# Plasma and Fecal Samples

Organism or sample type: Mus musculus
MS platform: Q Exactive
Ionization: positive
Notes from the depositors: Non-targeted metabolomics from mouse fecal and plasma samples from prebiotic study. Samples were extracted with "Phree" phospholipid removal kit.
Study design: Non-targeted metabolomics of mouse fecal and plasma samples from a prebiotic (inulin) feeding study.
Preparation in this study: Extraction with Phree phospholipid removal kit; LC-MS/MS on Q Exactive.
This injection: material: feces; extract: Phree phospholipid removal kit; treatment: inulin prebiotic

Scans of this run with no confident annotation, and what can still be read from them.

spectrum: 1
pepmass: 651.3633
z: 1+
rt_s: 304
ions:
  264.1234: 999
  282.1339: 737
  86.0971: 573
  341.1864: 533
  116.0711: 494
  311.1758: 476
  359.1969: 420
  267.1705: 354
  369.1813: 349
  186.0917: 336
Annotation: Ion C32H51N4O10+, likely [M+H]+ of C32H50N4O10; structure open. Estimated probability 0.87.
Fragment ions: 86.0971 C5H12N+; 116.0711 C5H10NO2+; 186.0917 C12H12NO+; 264.1234 C14H18NO4+; 267.1705 C14H23N2O3+; 282.1339 C14H20NO5+; 311.1758 C19H23N2O2+; 341.1864 C20H25N2O3+; 359.1969 C20H27N2O4+; 369.1813 C21H25N2O4+

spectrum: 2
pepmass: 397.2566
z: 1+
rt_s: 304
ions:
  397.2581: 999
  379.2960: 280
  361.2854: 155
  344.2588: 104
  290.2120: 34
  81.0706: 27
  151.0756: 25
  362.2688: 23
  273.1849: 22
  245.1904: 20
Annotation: Ion formula probably C20H38NaO6+. Another ion of the same compound would help confirm this.

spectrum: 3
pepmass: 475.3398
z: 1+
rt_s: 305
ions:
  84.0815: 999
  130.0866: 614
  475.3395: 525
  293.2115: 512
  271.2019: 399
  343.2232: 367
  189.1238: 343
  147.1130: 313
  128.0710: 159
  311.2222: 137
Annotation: Ion formula probably C24H47N2O7+. Estimated probability 0.59.
Fragment ions: 84.0815 C5H10N+; 128.0710 C6H10NO2+; 130.0866 C6H12NO2+; 147.1130 C6H15N2O2+; 189.1238 C8H17N2O3+; 271.2019 C14H27N2O3+; 311.2222 C18H31O4+; 343.2232 C17H31N2O5+; 475.3395 C24H47N2O7+ precursor

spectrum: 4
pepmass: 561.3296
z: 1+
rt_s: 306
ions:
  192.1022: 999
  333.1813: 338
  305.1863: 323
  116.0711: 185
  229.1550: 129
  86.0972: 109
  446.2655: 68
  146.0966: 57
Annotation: Ion formula probably C29H45N4O7+. Estimated probability 0.62.
Fragment ions: 86.0972 C5H12N+; 116.0711 C5H10NO2+; 146.0966 C10H12N+; 192.1022 C11H14NO2+; 229.1550 C11H21N2O3+; 305.1863 C17H25N2O3+; 333.1813 C18H25N2O4+; 446.2655 C24H36N3O5+

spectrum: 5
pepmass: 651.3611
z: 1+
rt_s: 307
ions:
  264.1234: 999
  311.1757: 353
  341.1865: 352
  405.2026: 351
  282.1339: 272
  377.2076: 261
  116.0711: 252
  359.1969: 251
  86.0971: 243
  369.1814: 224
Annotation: Ion C32H51N4O10+, likely [M+H]+ of C32H50N4O10; structure open. Class: Carboxylic acids and derivatives. Estimated probability 0.88.
Fragment ions: 86.0971 C5H12N+; 116.0711 C5H10NO2+; 264.1234 C14H18NO4+; 282.1339 C14H20NO5+; 311.1757 C19H23N2O2+; 341.1865 C20H25N2O3+; 359.1969 C20H27N2O4+; 369.1814 C21H25N2O4+; 377.2076 C20H29N2O5+; 405.2026 C21H29N2O6+

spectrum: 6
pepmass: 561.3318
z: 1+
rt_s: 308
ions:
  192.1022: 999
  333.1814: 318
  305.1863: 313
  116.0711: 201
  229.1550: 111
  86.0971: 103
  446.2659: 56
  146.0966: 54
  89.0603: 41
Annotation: Ion formula probably C29H45N4O7+. Estimated probability 0.62.
Fragment ions: 86.0971 C5H12N+; 116.0711 C5H10NO2+; 146.0966 C10H12N+; 192.1022 C11H14NO2+; 229.1550 C11H21N2O3+; 305.1863 C17H25N2O3+; 333.1814 C18H25N2O4+; 446.2659 C24H36N3O5+

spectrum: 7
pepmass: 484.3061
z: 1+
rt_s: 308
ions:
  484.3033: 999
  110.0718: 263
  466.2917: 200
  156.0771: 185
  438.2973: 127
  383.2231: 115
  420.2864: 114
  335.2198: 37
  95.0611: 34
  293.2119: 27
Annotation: Small ions: 156.0771 C6H10N3O2+, 95.0611 C5H7N2+.

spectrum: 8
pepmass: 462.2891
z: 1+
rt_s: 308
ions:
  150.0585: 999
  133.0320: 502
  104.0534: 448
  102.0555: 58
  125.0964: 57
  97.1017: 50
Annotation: Ion formula probably C23H44NO6S+. Estimated probability 0.72.
Fragment ions: 97.1017 C7H13+; 102.0555 C4H8NO2+; 104.0534 C4H10NS+; 125.0964 C8H13O+; 133.0320 C5H9O2S+; 150.0585 C5H12NO2S+

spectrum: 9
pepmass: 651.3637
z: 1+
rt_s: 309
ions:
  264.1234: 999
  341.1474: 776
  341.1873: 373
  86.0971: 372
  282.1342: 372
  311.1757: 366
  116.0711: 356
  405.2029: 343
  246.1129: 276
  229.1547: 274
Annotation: Ion C32H51N4O10+, likely [M+H]+ of C32H50N4O10; structure open. Estimated probability 0.87.
Fragment ions: 86.0971 C5H12N+; 116.0711 C5H10NO2+; 229.1547 C11H21N2O3+; 246.1129 C14H16NO3+; 264.1234 C14H18NO4+; 282.1342 C14H20NO5+; 311.1757 C19H23N2O2+; 341.1474 C14H21N4O6+; 341.1873 C20H25N2O3+; 405.2029 C21H29N2O6+

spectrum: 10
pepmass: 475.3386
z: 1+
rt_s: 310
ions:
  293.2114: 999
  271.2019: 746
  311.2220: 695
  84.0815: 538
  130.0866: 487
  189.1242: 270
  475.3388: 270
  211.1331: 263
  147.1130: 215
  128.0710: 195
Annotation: Ion formula probably C24H47N2O7+. Estimated probability 0.59.
Fragment ions: 84.0815 C5H10N+; 128.0710 C6H10NO2+; 130.0866 C6H12NO2+; 147.1130 C6H15N2O2+; 189.1242 C8H17N2O3+; 211.1331 C12H19O3+; 271.2019 C14H27N2O3+; 311.2220 C18H31O4+; 475.3388 C24H47N2O7+ precursor

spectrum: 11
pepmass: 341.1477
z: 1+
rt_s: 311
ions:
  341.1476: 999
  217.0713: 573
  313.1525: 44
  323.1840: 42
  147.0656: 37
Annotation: Ion formula probably C17H22N2NaO4+. Estimated probability 0.54.
Fragment ions: 147.0656 C6H11O4+; 217.0713 C10H12NNaO3+•; 313.1525 C16H22N2NaO3+; 341.1476 C17H22N2NaO4+ precursor

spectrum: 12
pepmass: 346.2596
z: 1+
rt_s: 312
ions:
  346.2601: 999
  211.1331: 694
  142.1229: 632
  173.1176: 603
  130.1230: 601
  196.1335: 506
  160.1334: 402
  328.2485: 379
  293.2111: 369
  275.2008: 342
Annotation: Composition C18H36NO5+; not identified further. Another ion of the same compound would help confirm this. Estimated probability 0.95.
Fragment ions: 130.1230 C7H16NO+; 142.1229 C8H16NO+; 160.1334 C8H18NO2+; 173.1176 C9H17O3+; 275.2008 C18H27O2+; 293.2111 C18H29O3+; 328.2485 C18H34NO4+; 346.2601 C18H36NO5+ precursor

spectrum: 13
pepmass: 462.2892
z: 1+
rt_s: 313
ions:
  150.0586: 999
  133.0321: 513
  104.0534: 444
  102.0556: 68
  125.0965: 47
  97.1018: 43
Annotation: Ion formula probably C23H44NO6S+. Estimated probability 0.72.
Fragment ions: 97.1018 C7H13+; 102.0556 C4H8NO2+; 104.0534 C4H10NS+; 125.0965 C8H13O+; 133.0321 C5H9O2S+; 150.0586 C5H12NO2S+

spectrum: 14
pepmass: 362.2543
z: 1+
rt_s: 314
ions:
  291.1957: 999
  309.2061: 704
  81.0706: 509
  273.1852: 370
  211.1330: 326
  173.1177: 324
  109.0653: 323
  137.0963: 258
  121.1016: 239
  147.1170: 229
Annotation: [M+NH4]+ of C18H32O6; a weak lead is delta14-9-PhytoF, CCC(O)C=CC(O)C1CC(O)C(CCCCCCCC(=O)O)O1 or something close to it. Estimated probability 0.59.
Fragment ions: 81.0706 C6H9+; 109.0653 C7H9O+; 121.1016 C9H13+; 137.0963 C9H13O+; 147.1170 C11H15+; 173.1177 C9H17O3+; 273.1852 C18H25O2+; 291.1957 C18H27O3+; 309.2061 C18H29O4+
Chance of each structure for C18H32O6 [M+NH4]+: delta14-10-PhytoF, CCC(O)C=CC1OC(C(O)CCCCCCCC(=O)O)CC1O, p=0.13; delta14-9-PhytoF, CCC(O)C=CC(O)C1CC(O)C(CCCCCCCC(=O)O)O1, p=0.09; delta10-13-PhytoF, CCC1OC(C(O)C=CC(O)CCCCCCCC(=O)O)CC1O, p=0.04; FA 18:2+4O, CCC(O)C1CC(O)C(C=CC(O)CCCCCCCC(=O)O)O1, p=0.04; other, p=0.70

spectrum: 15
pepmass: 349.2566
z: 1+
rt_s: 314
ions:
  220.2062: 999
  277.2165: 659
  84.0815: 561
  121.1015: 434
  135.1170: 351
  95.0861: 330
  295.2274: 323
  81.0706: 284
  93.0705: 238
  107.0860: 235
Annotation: Small ions: 135.1170 C10H15+, 121.1015 C9H13+, 107.0860 C8H11+, 95.0861 C7H11+, 93.0705 C7H9+, 84.0815 C5H10N+, 81.0706 C6H9+.

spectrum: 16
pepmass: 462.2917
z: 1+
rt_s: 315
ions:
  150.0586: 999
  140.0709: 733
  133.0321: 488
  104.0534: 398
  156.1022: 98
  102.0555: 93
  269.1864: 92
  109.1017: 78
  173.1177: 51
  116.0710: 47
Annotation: Ion formula probably C23H44NO6S+. This scan alone may not settle the call. Estimated probability 0.70.
Fragment ions: 102.0555 C4H8NO2+; 104.0534 C4H10NS+; 109.1017 C8H13+; 116.0710 C5H10NO2+; 133.0321 C5H9O2S+; 140.0709 C7H10NO2+; 150.0586 C5H12NO2S+; 156.1022 C8H14NO2+; 173.1177 C9H17O3+

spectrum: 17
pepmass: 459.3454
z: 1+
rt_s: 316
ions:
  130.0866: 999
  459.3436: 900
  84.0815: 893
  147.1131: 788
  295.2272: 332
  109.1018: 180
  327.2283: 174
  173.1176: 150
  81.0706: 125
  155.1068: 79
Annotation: Ion C24H47N2O6+, likely [M+H]+ of C24H46N2O6; structure open. Estimated probability 0.71.
Fragment ions: 81.0706 C6H9+; 84.0815 C5H10N+; 109.1018 C8H13+; 130.0866 C6H12NO2+; 147.1131 C6H15N2O2+; 155.1068 C9H15O2+; 173.1176 C9H17O3+; 295.2272 C18H31O3+; 327.2283 C17H31N2O4+; 459.3436 C24H47N2O6+ precursor

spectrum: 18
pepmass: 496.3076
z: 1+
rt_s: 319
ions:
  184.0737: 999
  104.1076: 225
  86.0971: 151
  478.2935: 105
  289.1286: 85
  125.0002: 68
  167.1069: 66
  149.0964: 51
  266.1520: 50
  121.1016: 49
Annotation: Small ions: 104.1076 C5H14NO+, 86.0971 C5H12N+.

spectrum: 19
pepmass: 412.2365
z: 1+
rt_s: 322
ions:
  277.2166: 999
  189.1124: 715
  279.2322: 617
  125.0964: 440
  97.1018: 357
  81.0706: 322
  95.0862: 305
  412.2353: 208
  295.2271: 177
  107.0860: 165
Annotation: Ion formula probably C18H38NO7S+. Estimated probability 0.72.
Fragment ions: 81.0706 C6H9+; 95.0862 C7H11+; 97.1018 C7H13+; 107.0860 C8H11+; 125.0964 C8H13O+; 189.1124 C9H17O4+; 412.2353 C18H38NO7S+ precursor

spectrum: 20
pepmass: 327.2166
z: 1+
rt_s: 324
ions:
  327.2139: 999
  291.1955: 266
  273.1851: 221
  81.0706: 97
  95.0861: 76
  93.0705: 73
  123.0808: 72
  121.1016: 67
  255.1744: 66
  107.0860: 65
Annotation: Precursor loses 2 H2O to 291.1955, 3 H2O to 273.1851. Small ions: 123.0808 C8H11O+, 121.1016 C9H13+, 107.0860 C8H11+, 95.0861 C7H11+, 93.0705 C7H9+, 81.0706 C6H9+.

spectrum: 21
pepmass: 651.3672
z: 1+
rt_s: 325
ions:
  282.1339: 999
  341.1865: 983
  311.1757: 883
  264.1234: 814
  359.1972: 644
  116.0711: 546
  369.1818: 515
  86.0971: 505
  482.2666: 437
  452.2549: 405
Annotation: Small ions: 116.0711 C5H10NO2+, 86.0971 C5H12N+.

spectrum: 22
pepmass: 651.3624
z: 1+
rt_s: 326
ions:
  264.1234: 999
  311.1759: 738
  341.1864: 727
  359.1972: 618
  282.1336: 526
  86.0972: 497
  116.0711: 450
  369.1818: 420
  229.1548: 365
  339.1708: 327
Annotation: Ion C32H51N4O10+, likely [M+H]+ of C32H50N4O10; structure open. Estimated probability 0.87.
Fragment ions: 86.0972 C5H12N+; 116.0711 C5H10NO2+; 229.1548 C11H21N2O3+; 264.1234 C14H18NO4+; 282.1336 C14H20NO5+; 311.1759 C19H23N2O2+; 339.1708 C20H23N2O3+; 341.1864 C20H25N2O3+; 359.1972 C20H27N2O4+; 369.1818 C21H25N2O4+

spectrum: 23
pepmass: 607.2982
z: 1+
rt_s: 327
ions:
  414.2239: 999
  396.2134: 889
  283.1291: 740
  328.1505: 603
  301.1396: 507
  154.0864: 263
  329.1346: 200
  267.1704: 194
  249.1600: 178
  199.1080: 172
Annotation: Tentative formulas, best first: C29H43N4O10+ (100% of fragment height).

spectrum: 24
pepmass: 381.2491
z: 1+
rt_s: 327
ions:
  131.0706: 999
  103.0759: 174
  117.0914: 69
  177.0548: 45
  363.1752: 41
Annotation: Ion formula probably C18H37O8+. Estimated probability 0.61.
Fragment ions: 103.0759 C5H11O2+; 117.0914 C6H13O2+; 131.0706 C6H11O3+; 177.0548 C10H9O3+
Chance of each structure for C18H36O8 [M+H]+: CC(O)COC(C)COC(C)COC(C)COC(C)COC(C)C(=O)O (in silico), p=0.13; other, p=0.87

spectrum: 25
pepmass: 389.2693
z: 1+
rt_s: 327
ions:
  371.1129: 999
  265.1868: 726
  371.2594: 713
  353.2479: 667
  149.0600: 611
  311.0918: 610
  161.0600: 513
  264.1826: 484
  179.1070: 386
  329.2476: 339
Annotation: Ion formula probably C24H37O4+. Class: Steroids and steroid derivatives. Estimated probability 0.84.
Fragment ions: 149.0600 C9H9O2+; 161.0600 C10H9O2+; 179.1070 C11H15O2+; 329.2476 C22H33O2+; 353.2479 C24H33O2+; 371.2594 C24H35O3+
Chance of each structure: 3,12-Diketocholanic acid, CC(CCC(=O)O)C1CCC2C3CCC4CC(=O)CCC4(C)C3CC(=O)C12C as [M+H]+, p=0.13; 7-Ketodeoxycholic acid, CC(CCC(=O)O)C1CCC2C3C(=O)CC4CC(O)CCC4(C)C3CC(O)C12C as [M+H-H2O]+, p=0.05; 3,11-Dioxo-5beta-cholan-24-oic Acid, CC(CCC(=O)O)C1CCC2C3CCC4CC(=O)CCC4(C)C3C(=O)CC12C as [M+H]+, p=0.03; other, p=0.79

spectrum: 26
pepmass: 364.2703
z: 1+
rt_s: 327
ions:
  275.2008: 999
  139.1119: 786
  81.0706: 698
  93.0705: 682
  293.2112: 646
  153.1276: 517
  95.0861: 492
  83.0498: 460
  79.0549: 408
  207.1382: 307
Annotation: A weak lead: FA 18:1;O4, C18H34O6, [M+NH4]+. Estimated probability 0.58.
Fragment ions: 79.0549 C6H7+; 81.0706 C6H9+; 83.0498 C5H7O+; 93.0705 C7H9+; 95.0861 C7H11+; 139.1119 C9H15O+; 153.1276 C10H17O+; 275.2008 C18H27O2+; 293.2112 C18H29O3+

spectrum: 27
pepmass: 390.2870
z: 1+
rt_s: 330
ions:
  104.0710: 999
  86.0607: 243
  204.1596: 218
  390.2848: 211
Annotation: Ion formula probably C20H40NO6+. This scan alone may not settle the call. Estimated probability 0.56.
Fragment ions: 86.0607 C4H8NO+; 104.0710 C4H10NO2+; 204.1596 C10H22NO3+; 390.2848 C20H40NO6+ precursor

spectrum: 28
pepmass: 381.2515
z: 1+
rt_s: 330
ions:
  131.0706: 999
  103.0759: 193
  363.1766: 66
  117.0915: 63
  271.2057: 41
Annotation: Ion formula probably C18H37O8+. Estimated probability 0.61.
Fragment ions: 103.0759 C5H11O2+; 117.0915 C6H13O2+; 131.0706 C6H11O3+
Chance of each structure for C18H36O8 [M+H]+: CC(O)COC(C)COC(C)COC(C)COC(C)COC(C)C(=O)O (in silico), p=0.13; other, p=0.87

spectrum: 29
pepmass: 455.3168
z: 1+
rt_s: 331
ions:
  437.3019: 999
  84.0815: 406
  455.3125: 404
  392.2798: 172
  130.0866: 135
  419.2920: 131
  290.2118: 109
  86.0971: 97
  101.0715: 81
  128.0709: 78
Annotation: Small ions: 130.0866 C6H12NO2+, 128.0709 C6H10NO2+, 101.0715 C4H9N2O+, 86.0971 C5H12N+, 84.0815 C5H10N+.

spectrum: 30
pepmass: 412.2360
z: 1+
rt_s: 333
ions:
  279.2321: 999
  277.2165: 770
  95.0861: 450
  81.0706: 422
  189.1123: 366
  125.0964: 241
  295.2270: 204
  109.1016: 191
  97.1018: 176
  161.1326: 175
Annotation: Ion C18H38NO7S+, likely [M+NH4]+ of C18H34O7S; structure open. Estimated probability 0.83.
Fragment ions: 81.0706 C6H9+; 95.0861 C7H11+; 97.1018 C7H13+; 109.1016 C8H13+; 125.0964 C8H13O+; 161.1326 C12H17+; 189.1123 C9H17O4+

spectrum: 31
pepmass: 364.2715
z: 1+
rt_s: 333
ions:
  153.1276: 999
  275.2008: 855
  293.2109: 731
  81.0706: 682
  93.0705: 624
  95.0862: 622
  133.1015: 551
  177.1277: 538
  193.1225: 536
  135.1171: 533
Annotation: Ion formula probably C18H38NO6+. Estimated probability 0.58.
Fragment ions: 81.0706 C6H9+; 93.0705 C7H9+; 95.0862 C7H11+; 133.1015 C10H13+; 135.1171 C10H15+; 153.1276 C10H17O+; 177.1277 C12H17O+; 193.1225 C12H17O2+; 275.2008 C18H27O2+; 293.2109 C18H29O3+

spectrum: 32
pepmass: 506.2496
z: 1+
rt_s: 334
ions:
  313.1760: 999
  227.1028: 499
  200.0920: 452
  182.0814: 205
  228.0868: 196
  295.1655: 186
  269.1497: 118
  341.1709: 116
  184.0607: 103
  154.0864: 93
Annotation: Ion C25H36N3O8+, likely [M+H]+ of C25H35N3O8; structure open. Another ion of the same compound would help confirm this. Estimated probability 0.71.
Fragment ions: 154.0864 C8H12NO2+; 182.0814 C9H12NO3+; 184.0607 C8H10NO4+; 200.0920 C9H14NO4+; 227.1028 C10H15N2O4+; 228.0868 C10H14NO5+; 269.1497 C13H21N2O4+; 295.1655 C15H23N2O4+; 313.1760 C15H25N2O5+; 341.1709 C16H25N2O6+

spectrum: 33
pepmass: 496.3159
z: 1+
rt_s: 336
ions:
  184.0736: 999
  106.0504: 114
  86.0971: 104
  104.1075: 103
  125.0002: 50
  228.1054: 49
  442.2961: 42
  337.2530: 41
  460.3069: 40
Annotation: Small ions: 106.0504 C3H8NO3+, 104.1075 C5H14NO+, 86.0971 C5H12N+.

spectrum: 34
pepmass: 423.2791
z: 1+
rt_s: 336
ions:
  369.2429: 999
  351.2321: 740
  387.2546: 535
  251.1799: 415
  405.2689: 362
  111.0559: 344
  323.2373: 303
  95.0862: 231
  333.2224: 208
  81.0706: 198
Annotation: Precursor loses H2O to 405.2689. Small ions: 111.0559 C5H7N2O+, 95.0862 C7H11+, 81.0706 C6H9+.
